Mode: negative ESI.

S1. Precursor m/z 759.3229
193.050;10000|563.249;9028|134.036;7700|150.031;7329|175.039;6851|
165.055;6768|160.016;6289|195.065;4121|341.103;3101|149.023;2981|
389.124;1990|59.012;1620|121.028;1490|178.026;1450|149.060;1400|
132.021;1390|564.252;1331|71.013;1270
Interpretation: Low-mass fragments fit 150.031 C6H4N3O2-. CE 27.5.

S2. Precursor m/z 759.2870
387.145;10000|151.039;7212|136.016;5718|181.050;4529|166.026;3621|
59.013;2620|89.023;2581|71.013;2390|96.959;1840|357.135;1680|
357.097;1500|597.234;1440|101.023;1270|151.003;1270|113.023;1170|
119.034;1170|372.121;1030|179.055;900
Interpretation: Precursor loses C6H10O5 to 597.234. Low-mass fragments fit 166.026 C6H4N3O3-. CE 27.5.

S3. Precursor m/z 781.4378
277.217;10000 (C18H29O2-)|225.113;5181 (C12H17O4-)|207.102;2510 (C12H15O3-)|721.417;1700 (C39H61O12-)|59.012;1090|
181.123;800|243.123;700 (C12H19O5-)|99.007;660|278.221;640|461.203;630 (C21H33O11-)|
80.964;530|163.112;490|443.192;470 (C21H31O10-)|97.028;410|71.012;380|
235.081;370|253.093;310|101.023;260
Interpretation: Ion formula probably C41H65O14-. CE 27.5.

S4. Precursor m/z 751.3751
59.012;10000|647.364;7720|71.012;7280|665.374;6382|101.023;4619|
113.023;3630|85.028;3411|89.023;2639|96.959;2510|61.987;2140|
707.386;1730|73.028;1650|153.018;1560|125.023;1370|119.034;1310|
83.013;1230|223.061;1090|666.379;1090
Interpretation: Precursor loses CO2 to 707.386, C3H2O3 to 665.374. CE 27.5.

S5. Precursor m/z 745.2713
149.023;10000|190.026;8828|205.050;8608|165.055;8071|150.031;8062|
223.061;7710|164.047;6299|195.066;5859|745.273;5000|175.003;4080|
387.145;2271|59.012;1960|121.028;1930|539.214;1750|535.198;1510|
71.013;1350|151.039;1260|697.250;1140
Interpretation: Low-mass fragments fit 150.031 C6H4N3O2-. CE 27.5.

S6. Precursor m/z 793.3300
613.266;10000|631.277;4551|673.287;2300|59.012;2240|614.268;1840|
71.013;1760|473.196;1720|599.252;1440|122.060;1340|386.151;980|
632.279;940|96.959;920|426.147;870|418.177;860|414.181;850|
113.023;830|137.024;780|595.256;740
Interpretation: Precursor loses C6H10O5 to 631.277, C6H12O6 to 613.266. CE 27.5.

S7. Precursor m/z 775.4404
211.134;10000 (C12H19O3-)|277.217;6309 (C18H29O2-)|310.301;2830|234.834;2671|362.877;2321
Interpretation: Probably PI 30:3, C39H69O13P, as [M-H]-. CE 27.5.

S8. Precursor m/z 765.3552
307.191;10000 (C18H27O4-)|289.181;8882 (C18H25O3-)|397.134;6182 (C15H25O12-)|415.145;5132 (C15H27O13-)|59.013;4990|
71.013;4761|89.023;4099|209.118;3459 (C12H17O3-)|101.023;3010|61.987;2400|
245.191;1790 (C17H25O-)|113.023;1740|85.028;1350|211.133;1290 (C12H19O3-)|88.987;1281|
75.007;1250|235.082;1110 (C9H15O7-)|191.143;1100 (C13H19O-)
Interpretation: Ion formula probably C35H57O18-. CE 27.5.

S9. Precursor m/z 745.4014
211.133;10000 (C12H19O3-)|223.133;7349 (C13H19O3-)|59.012;1639|459.223;1100 (C22H35O10-)|447.224;940 (C21H35O10-)|
205.122;740|253.093;730 (C9H17O8-)|195.138;630|224.137;570|183.138;550 (C11H19O2-)|
212.137;510|653.352;450|171.102;420|635.343;400 (C34H51O11-)|71.013;340|
101.023;340|235.082;300|441.212;240
Interpretation: Ion formula probably C37H61O15-. CE 27.5.

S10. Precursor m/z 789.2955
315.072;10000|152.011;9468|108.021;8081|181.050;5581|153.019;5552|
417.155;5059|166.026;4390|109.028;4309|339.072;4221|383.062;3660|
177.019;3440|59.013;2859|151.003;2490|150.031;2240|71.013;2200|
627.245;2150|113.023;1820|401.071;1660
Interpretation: Precursor loses C6H10O5 to 627.245. Low-mass fragments fit 166.026 C6H4N3O3-, 150.031 C6H4N3O2-, 108.021 C4H2N3O-. CE 27.5.

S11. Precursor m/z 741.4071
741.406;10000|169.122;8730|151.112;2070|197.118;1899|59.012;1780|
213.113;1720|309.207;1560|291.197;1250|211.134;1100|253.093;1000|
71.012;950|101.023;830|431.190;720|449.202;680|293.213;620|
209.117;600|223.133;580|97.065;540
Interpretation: Ion C38H61O14-, likely [M-H]- of C38H62O14; structure open. CE 27.5.

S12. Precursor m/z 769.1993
285.040;10000 (C15H9O6-)|769.196;2771 (precursor)|299.056;1310 (C16H11O6-)|284.033;970|133.028;690|
286.043;590|59.012;420|175.039;420|151.003;390|160.016;340|
71.013;290|85.028;280|149.023;250|107.013;230|134.037;210|
153.018;200|199.039;200
Interpretation: Ion C37H37O18-, likely [M-H]- of C37H38O18; structure open. Class: Flavonoids. CE 27.5.

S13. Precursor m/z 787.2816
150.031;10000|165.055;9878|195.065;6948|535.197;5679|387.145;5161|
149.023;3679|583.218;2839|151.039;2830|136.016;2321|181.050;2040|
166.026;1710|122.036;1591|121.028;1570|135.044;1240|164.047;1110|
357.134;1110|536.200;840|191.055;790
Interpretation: Low-mass fragments fit 166.026 C6H4N3O3-, 150.031 C6H4N3O2-, 122.036 C5H4N3O-. CE 27.5.

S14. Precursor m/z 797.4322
211.133;10000 (C12H19O3-)|289.181;1830 (C18H25O3-)|307.192;1510 (C18H27O4-)|209.118;1120 (C12H17O3-)|59.012;1020|
253.092;810 (C9H17O8-)|183.137;640|212.137;550|447.223;520 (C21H35O10-)|235.082;400 (C9H15O7-)|
101.023;360|245.191;360|61.987;350|71.013;320|96.959;310|
207.102;300|185.117;290|309.207;290
Interpretation: Ion formula probably C41H65O15-. CE 27.5.

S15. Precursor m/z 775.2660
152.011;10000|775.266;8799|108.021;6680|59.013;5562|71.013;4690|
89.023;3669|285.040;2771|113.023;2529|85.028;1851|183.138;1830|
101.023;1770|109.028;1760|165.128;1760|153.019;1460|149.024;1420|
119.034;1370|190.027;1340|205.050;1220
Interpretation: Low-mass fragments fit 108.021 C4H2N3O-. CE 27.5.

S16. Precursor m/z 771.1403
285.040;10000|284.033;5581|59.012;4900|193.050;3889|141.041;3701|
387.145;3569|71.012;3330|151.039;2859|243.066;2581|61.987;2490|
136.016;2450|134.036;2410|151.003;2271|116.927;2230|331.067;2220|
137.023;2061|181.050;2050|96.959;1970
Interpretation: Unknown. CE 27.5.

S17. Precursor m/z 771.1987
299.020;10000|271.025;6812|771.199;5229 (precursor)|609.146;3770 (C27H29O16-)|300.027;3611|
301.035;3340 (C15H9O7-)|462.080;1460 (C21H18O12-•)|151.003;800|463.087;650|243.030;540 (C13H7O5-)|
272.028;540|610.149;530|255.030;520|199.039;330|227.034;280|
178.998;240|302.039;240
Interpretation: [M-H]- of C33H40O21; a weak lead is Quercetin 3-galactoside-7-neohesperidoside, CC1OC(OC2C(Oc3cc(O)c4c(=O)c(OC5OC(CO)C(O)C(O)C5O)c(-c5ccc(O)c(O)c5)oc4c3)OC(CO)C(O)C2O)C(O)C(O)C1O or something close to it. Class: Flavonoids. CE 27.5.
Possible structures for C33H40O21 [M-H]- (probability): CC1OC(Oc2c(-c3ccc(O)c(O)c3)oc3cc(OC4OC(CO)C(O)C(O)C4O)cc(O)c3c2=O)C(OC2OC(CO)C(O)C(O)C2O)C(O)C1O, p=20%; CC1OC(OC2C(Oc3c(-c4ccc(O)c(O)c4)oc4cc(OC5OC(CO)C(O)C(O)C5O)cc(O)c4c3=O)OC(CO)C(O)C2O)C(O)C(O)C1O, p=15%; Quercetin 3-galactoside-7-neohesperidoside, CC1OC(OC2C(Oc3cc(O)c4c(=O)c(OC5OC(CO)C(O)C(O)C5O)c(-c5ccc(O)c(O)c5)oc4c3)OC(CO)C(O)C2O)C(O)C(O)C1O, p=13%; quercetin 3-rutinoside-7-galactoside, CC1OC(OCC2OC(Oc3c(-c4ccc(O)c(O)c4)oc4cc(OC5OC(CO)C(O)C(O)C5O)cc(O)c4c3=O)C(O)C(O)C2O)C(O)C(O)C1O, p=12%; none of these, p=40%

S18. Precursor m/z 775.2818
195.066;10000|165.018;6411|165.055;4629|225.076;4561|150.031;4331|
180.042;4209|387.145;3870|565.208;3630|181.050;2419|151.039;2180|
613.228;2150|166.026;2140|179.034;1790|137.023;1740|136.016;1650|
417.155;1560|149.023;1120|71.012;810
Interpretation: Precursor loses C6H10O5 to 613.228. Low-mass fragments fit 166.026 C6H4N3O3-, 150.031 C6H4N3O2-. CE 27.5.

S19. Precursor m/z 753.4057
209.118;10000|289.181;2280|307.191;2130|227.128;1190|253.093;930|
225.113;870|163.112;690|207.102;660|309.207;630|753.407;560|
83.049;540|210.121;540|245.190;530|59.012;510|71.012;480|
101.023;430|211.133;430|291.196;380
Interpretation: Unknown. CE 27.5.

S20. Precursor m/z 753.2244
284.032;10000 (C15H8O6-•)|299.056;9141 (C16H11O6-)|753.224;4500 (precursor)|255.030;1310|285.038;1110|
300.059;620|283.025;550|256.037;450|297.041;370|298.048;360
Interpretation: [M-H]- of C34H42O19; a weak lead is COc1cc(-c2cc(=O)c3c(O)cc(OC4OC(COC5OC(C)C(O)C(O)C5O)C(O)C(O)C4OC4OC(C)C(O)C(O)C4O)cc3o2)ccc1O or something close to it. Class: Flavonoids. CE 27.5.
Possible structures for C34H42O19 [M-H]- (probability): COc1cc(-c2cc(=O)c3c(O)cc(OC4OC(COC5OC(C)C(O)C(O)C5O)C(O)C(O)C4OC4OC(C)C(O)C(O)C4O)cc3o2)ccc1O, p=29%; COc1ccc(-c2cc(=O)c3c(O)cc(OC4OC(CO)C(OC5OC(C)C(O)C(O)C5O)C(O)C4OC4OC(C)C(O)C(O)C4O)cc3o2)cc1O, p=3%; none of these, p=68%

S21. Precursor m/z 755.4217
183.138;10000|755.422;9521 (precursor)|209.118;4590 (C12H17O3-)|309.207;3789 (C18H29O4-)|197.118;3159 (C11H17O3-)|
227.128;2140 (C12H19O4-)|291.196;1870 (C18H27O3-)|253.092;1600 (C9H17O8-)|210.121;1490|59.012;1281|
165.128;1220 (C11H17O-)|211.135;1160|78.918;1130|71.013;1030|199.133;890|
171.102;870|111.080;860|293.213;800 (C18H29O3-)
Interpretation: Ion formula probably C39H63O14-. CE 27.5.

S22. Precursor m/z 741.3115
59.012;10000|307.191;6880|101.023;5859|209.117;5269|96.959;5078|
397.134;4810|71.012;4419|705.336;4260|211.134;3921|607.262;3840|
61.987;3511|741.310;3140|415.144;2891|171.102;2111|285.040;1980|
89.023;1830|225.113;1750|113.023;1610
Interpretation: Precursor loses HCl to 705.336. CE 27.5.

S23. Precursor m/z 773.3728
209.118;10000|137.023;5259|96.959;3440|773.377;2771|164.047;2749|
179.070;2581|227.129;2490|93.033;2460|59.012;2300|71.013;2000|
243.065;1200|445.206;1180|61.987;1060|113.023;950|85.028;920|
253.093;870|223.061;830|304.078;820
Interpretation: Unassigned. CE 27.5.

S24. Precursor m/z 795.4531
277.217;10000 (C18H29O2-)|221.118;6641 (C13H17O3-)|239.128;3210 (C13H19O4-)|59.012;2020|253.093;1090 (C9H17O8-)|
735.431;1010 (C40H63O12-)|85.028;770|278.220;710|71.013;660|177.128;650 (C12H17O-)|
475.217;560|83.049;500|101.023;500|235.082;490 (C9H15O7-)|171.102;460|
457.209;370|222.121;360|89.023;340
Interpretation: Ion formula probably C42H67O14-. CE 27.5.

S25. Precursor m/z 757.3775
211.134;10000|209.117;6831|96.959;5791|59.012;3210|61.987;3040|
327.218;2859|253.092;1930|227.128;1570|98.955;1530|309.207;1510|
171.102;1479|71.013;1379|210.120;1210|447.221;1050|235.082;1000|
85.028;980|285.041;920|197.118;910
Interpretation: Ion formula probably C35H62ClO15-. CE 27.5.

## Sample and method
Species named by the depositors: Wisteria sinensis
Instrument: Q Exactive
Title: Reference metabolome of Wisteria sinensis, several tissues, redundant spectra removed
